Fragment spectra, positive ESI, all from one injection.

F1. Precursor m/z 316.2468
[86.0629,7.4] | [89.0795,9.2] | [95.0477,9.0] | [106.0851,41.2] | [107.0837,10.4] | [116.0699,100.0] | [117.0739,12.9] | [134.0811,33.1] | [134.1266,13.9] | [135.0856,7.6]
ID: Composition C17H34NO4+; not identified further. Class: Fatty Acyls. A better scan would help confirm this. (p = 0.98). RT = 18.8 min.
Peak formulas, by exact mass: 134.0811 C5H12NO3+; 116.0699 C5H10NO2+; 106.0851 C4H12NO2+

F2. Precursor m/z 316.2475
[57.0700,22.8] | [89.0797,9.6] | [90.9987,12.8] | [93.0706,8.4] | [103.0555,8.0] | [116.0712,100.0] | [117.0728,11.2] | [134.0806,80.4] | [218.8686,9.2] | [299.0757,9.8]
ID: Composition C17H34NO4+; not identified further. A better scan would help confirm this. (p = 0.96). RT = 18.8 min.
Peak formulas, by exact mass: 134.0806 C5H12NO3+; 116.0712 C5H10NO2+; 57.0700 C4H9+

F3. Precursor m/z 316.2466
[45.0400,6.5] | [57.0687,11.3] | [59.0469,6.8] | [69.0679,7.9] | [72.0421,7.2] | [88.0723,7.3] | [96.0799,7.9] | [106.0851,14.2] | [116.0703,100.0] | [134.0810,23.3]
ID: Composition C17H34NO4+; not identified further. A better scan would help confirm this. (p = 0.96). RT = 18.9 min.
Peak formulas, by exact mass: 134.0810 C5H12NO3+; 116.0703 C5H10NO2+; 106.0851 C4H12NO2+; 96.0799 C6H10N+

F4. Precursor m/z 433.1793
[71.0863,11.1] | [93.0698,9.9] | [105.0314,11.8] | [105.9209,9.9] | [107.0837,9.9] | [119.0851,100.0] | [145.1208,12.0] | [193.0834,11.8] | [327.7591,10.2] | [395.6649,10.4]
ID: Small ions: 119.0851 C9H11+, 93.0698 C7H9+. RT = 19.8 min

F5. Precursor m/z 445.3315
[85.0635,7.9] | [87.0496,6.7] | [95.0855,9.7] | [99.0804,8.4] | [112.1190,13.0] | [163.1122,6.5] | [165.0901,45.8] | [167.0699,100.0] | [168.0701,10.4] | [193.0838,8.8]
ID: Best ion formula, uncertain: C28H45O4+. A better scan would help confirm this. (p = 0.90). RT = 19.8 min.
Peak formulas, by exact mass: 167.0699 C9H11O3+; 165.0901 C10H13O2+; 99.0804 C6H11O+; 95.0855 C7H11+; 85.0635 C5H9O+

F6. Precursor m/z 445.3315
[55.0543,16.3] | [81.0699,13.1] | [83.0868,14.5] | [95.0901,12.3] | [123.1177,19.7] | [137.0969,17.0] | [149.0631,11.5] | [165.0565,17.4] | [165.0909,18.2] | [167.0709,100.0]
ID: Composition C28H45O4+; not identified further. A better scan would help confirm this. RT = 19.8 min

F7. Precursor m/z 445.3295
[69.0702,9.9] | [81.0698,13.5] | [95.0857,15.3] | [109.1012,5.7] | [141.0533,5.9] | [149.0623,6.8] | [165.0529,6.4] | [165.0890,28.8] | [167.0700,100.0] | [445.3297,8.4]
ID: Best ion formula, uncertain: C28H45O4+. (p = 0.85). RT = 19.8 min.
Peak formulas, by exact mass: 445.3297 C28H45O4+ (precursor); 167.0700 C9H11O3+; 141.0533 C7H9O3+; 109.1012 C8H13+; 95.0857 C7H11+; 81.0698 C6H9+; 69.0702 C5H9+

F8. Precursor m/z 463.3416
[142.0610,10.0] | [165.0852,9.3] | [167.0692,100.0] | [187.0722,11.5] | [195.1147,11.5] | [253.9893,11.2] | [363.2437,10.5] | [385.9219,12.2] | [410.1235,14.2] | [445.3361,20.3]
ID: Best ion formula, uncertain: C28H47O5+. (p = 0.81). RT = 19.9 min.
Chance of each structure for C28H46O5 [M+H]+: Hippuristanol, CC1CC2(OC3CC4C5CCC6CC(O)CCC6(C)C5C(O)CC4(C)C3C2(C)O)OC1(C)C 0.14; something else 0.86
Peak formulas, by exact mass: 167.0692 C9H11O3+

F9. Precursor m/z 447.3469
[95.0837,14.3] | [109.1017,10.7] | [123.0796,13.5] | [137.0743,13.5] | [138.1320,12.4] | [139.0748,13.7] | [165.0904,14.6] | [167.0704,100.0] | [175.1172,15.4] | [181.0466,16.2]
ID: Best ion formula, uncertain: C28H47O4+. (p = 0.58). RT = 19.9 min.
Peak formulas, by exact mass: 167.0704 C9H11O3+; 165.0904 C10H13O2+; 139.0748 C8H11O2+; 123.0796 C8H11O+; 109.1017 C8H13+

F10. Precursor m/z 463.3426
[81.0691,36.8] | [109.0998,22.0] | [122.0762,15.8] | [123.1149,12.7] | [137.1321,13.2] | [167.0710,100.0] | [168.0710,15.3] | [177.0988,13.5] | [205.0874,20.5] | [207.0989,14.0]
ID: Composition C28H47O5+; not identified further. A better scan would help confirm this. RT = 19.9 min

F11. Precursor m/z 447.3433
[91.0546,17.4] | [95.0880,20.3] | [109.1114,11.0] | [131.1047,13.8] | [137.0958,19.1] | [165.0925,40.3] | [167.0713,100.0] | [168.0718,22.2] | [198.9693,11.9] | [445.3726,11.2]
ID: Best ion formula, uncertain: C28H47O4+. A better scan would help confirm this. RT = 19.9 min

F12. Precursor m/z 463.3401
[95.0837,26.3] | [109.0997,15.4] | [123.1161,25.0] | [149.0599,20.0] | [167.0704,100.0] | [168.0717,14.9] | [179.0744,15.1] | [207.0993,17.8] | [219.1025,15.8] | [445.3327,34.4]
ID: Composition C28H47O5+; not identified further. RT = 19.9 min

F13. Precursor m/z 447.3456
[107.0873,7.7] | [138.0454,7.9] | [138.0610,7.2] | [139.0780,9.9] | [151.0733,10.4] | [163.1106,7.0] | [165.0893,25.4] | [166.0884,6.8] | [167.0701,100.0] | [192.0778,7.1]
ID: Best ion formula, uncertain: C28H47O4+. (p = 0.84). RT = 20.0 min.
Peak formulas, by exact mass: 167.0701 C9H11O3+; 163.1106 C11H15O+

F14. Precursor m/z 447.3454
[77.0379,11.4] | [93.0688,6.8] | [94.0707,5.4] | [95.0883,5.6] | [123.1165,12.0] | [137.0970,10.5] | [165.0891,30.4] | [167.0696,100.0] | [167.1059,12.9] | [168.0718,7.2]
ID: Best ion formula, uncertain: C28H47O4+. (p = 0.63). RT = 20.0 min.
Peak formulas, by exact mass: 167.1059 C10H15O2+; 167.0696 C9H11O3+; 123.1165 C9H15+; 93.0688 C7H9+; 77.0379 C6H5+

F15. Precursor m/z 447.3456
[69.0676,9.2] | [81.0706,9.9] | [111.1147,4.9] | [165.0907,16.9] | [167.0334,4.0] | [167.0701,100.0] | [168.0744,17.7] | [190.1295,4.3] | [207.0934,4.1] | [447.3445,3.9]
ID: Best ion formula, uncertain: C28H47O4+. (p = 0.78). RT = 20.0 min.
Peak formulas, by exact mass: 447.3445 C28H47O4+ (precursor); 167.0701 C9H11O3+; 167.0334 C8H7O4+; 165.0907 C10H13O2+; 81.0706 C6H9+

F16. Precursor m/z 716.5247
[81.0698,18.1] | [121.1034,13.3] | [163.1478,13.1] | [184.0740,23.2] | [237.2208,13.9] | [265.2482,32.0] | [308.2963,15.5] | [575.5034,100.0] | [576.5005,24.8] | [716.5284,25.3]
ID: Best ion formula, uncertain: C39H75NO8P+. Class: Glycerophospholipids. A better scan would help confirm this. (p = 0.87). RT = 20.0 min.
Peak formulas, by exact mass: 716.5284 C39H75NO8P+ (precursor); 575.5034 C37H67O4+; 237.2208 C16H29O+; 184.0740 C12H10NO+; 163.1478 C12H19+; 81.0698 C6H9+

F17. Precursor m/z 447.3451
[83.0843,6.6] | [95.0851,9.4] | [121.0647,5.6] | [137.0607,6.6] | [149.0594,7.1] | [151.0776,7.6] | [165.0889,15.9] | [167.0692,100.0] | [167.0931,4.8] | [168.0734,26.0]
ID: Best ion formula, uncertain: C28H47O4+. A better scan would help confirm this. (p = 0.80). RT = 20.0 min.
Peak formulas, by exact mass: 167.0692 C9H11O3+; 149.0594 C9H9O2+; 121.0647 C8H9O+; 95.0851 C7H11+; 83.0843 C6H11+

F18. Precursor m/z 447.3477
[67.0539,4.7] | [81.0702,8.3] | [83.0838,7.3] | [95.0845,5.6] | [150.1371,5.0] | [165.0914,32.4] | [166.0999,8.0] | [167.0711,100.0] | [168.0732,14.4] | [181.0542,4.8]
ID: Best ion formula, uncertain: C28H47O4+. A better scan would help confirm this. RT = 20.0 min

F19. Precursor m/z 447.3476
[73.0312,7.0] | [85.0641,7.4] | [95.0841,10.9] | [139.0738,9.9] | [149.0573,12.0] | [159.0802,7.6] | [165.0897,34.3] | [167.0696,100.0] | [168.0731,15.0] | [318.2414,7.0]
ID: Best ion formula, uncertain: C28H47O4+. A better scan would help confirm this. (p = 0.80). RT = 20.0 min.
Peak formulas, by exact mass: 167.0696 C9H11O3+; 165.0897 C10H13O2+; 159.0802 C11H11O+; 85.0641 C5H9O+

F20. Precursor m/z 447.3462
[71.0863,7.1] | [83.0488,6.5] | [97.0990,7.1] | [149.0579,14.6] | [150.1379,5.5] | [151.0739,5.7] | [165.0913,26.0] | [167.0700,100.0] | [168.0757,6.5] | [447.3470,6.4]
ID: Best ion formula, uncertain: C28H47O4+. (p = 0.82). RT = 20.1 min.
Peak formulas, by exact mass: 447.3470 C28H47O4+ (precursor); 167.0700 C9H11O3+; 165.0913 C10H13O2+; 151.0739 C9H11O2+; 83.0488 C5H7O+

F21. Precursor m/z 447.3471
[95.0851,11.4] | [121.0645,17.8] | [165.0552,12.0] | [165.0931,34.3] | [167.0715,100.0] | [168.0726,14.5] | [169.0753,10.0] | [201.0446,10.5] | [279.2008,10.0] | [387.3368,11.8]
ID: Best ion formula, uncertain: C28H47O4+. A better scan would help confirm this. RT = 20.1 min

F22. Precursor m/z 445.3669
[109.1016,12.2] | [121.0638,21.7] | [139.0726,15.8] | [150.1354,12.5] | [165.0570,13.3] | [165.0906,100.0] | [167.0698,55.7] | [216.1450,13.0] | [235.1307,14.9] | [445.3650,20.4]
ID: Best ion formula, uncertain: C29H49O3+. Class: Prenol lipids. (p = 0.84). RT = 20.1 min.
Peak formulas, by exact mass: 445.3650 C29H49O3+ (precursor); 167.0698 C9H11O3+; 165.0906 C10H13O2+; 121.0638 C8H9O+; 109.1016 C8H13+

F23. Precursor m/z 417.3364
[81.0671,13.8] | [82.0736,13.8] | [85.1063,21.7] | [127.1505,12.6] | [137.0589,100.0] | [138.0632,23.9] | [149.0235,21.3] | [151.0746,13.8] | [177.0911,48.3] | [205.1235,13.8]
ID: Best ion formula, uncertain: C27H45O3+. (p = 0.60). RT = 20.2 min.
Peak formulas, by exact mass: 177.0911 C11H13O2+; 151.0746 C9H11O2+; 149.0235 C8H5O3+; 137.0589 C8H9O2+

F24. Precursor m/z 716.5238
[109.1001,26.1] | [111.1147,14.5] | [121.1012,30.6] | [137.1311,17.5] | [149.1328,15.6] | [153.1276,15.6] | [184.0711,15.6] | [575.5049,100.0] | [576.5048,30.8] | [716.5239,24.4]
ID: Best ion formula, uncertain: C39H75NO8P+. Class: Glycerophospholipids. (p = 0.85). RT = 20.2 min.
Peak formulas, by exact mass: 716.5239 C39H75NO8P+ (precursor); 153.1276 C10H17O+; 149.1328 C11H17+; 137.1311 C10H17+; 121.1012 C9H13+; 109.1001 C8H13+

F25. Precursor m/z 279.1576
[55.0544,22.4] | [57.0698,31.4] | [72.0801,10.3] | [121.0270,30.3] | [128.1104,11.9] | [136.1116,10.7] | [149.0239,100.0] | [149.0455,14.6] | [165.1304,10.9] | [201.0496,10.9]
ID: Composition C16H23O4+; not identified further. RT = 20.3 min

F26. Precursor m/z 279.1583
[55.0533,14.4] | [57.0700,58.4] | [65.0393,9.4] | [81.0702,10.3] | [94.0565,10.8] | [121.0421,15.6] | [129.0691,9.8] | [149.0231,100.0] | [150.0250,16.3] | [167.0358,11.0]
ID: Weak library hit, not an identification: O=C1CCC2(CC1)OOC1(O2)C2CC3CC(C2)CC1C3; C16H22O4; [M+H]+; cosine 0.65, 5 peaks. Formula candidates: C16H23O4+ (score 0.58, explains 53%). Top candidate: [M+H]+ of C16H22O4. Under C16H23O4+: main product ions: 149.0231 C8H5O3+, 129.0691 C10H9+, 81.0702 C6H9+, 65.0393 C5H5+, 57.0700 C4H9+, 55.0533 C4H7+. RT = 20.3 min

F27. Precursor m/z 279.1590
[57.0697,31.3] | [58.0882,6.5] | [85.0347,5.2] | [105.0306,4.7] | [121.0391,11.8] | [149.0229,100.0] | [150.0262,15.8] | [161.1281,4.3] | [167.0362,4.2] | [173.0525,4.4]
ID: C16H23O4+; most likely C16H22O4 as [M+H]+. No structure assigned. Class: Benzene and substituted derivatives. A better scan would help confirm this. (p = 0.93). RT = 20.3 min.
Peak formulas, by exact mass: 149.0229 C8H5O3+; 57.0697 C4H9+

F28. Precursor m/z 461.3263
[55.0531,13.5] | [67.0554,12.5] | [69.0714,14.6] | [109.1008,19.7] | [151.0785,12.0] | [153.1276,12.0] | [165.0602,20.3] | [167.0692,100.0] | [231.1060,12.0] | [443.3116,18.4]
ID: Best ion formula, uncertain: C28H45O5+. (p = 0.82). RT = 20.5 min.
Peak formulas, by exact mass: 443.3116 C28H43O4+ (loss of H2O); 167.0692 C9H11O3+; 153.1276 C10H17O+; 109.1008 C8H13+; 55.0531 C4H7+

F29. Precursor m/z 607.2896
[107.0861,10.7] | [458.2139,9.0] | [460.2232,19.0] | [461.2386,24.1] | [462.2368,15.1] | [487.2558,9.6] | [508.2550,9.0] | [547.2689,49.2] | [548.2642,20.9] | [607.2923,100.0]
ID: Best ion formula, uncertain: C36H39N4O5+. Class: Tetrapyrroles and derivatives. (p = 0.64). RT = 20.5 min.
Peak formulas, by exact mass: 607.2923 C36H39N4O5+ (precursor); 548.2642 C35H36N2O4+•; 547.2689 C34H35N4O3+ (loss of C2H4O2); 508.2550 C32H34N3O3+ (loss of C4H5NO2); 487.2558 C30H35N2O4+; 462.2368 C27H32N3O4+; 107.0861 C8H11+

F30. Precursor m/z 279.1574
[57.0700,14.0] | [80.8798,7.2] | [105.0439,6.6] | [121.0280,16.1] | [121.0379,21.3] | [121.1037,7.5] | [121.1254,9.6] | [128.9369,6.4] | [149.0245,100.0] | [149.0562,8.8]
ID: C16H23O4+; most likely C16H22O4 as [M+H]+. No structure assigned. RT = 20.5 min

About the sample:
Organism: Nepenthes x ventrata
MS platform: Bruker Daltonics maXis series
Study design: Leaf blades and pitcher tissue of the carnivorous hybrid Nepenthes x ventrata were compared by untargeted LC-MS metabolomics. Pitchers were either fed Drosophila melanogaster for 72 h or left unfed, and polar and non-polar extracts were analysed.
Sample: treatment: untreated (no prey); time: 72 h; method: concentrated injection, positive mode; material: leaf blade; extract: polar (methanol buffer)
Data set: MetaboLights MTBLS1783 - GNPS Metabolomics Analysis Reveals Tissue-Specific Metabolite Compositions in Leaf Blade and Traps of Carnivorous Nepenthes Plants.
Keywords: GNPS Metabolomics MetaboLights
Accession: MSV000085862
